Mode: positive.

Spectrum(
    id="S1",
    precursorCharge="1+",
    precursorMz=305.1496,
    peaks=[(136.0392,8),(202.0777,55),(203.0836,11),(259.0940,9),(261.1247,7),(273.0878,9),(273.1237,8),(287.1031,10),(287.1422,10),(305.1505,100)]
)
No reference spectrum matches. Formula candidates: C16H21N2O4+ 0.73. The first would be C16H20N2O4 as [M+H]+. Under C16H21N2O4+: main product ions: 273.1237 C15H17N2O3+, 136.0392 C7H6NO2+. Neutral losses: CH4O to 273.1237. RT = 3.1 min

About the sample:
Listed for the study as a whole: Synechococcus, environmental samples
Acquired on: Orbitrap Exploris 480
Sample metadata: material: marine DOM extract only; method: Pos mode, MS2, Orbitrap Exploris 480, C18
Title: DOM Interlab Ring Trial LCMS - Lab 26
